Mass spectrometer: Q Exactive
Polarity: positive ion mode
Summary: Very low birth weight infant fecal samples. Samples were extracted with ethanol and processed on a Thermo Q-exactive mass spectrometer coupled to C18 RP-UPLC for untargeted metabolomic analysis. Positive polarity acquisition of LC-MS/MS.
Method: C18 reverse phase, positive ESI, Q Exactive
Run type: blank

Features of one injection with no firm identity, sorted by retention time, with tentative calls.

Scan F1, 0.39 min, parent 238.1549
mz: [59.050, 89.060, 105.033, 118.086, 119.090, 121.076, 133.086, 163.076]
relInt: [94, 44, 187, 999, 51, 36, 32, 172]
Peaks explained: 163.076 C10H11O2+, 118.086 C5H12NO2+, 105.033 C7H5O+, 59.050 C3H7O+. Best ion formula, uncertain: C12H20N3O2+. (p = 0.64)

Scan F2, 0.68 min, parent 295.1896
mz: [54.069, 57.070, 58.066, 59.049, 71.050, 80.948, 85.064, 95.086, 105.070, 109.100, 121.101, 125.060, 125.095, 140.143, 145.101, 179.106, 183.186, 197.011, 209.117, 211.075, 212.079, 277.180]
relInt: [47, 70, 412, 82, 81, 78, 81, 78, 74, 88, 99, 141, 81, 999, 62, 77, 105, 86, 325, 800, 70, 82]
Best ion formula, uncertain: C17H27O4+. The call may need more than this one scan. Some main peaks are unassigned, so the spectrum may be mixed.

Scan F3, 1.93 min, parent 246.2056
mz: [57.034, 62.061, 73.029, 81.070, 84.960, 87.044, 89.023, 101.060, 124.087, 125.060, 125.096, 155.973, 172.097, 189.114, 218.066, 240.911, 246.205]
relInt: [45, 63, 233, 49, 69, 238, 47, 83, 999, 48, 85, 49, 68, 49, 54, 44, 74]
The ion is C13H28NO3+. This scan alone may not settle the call.
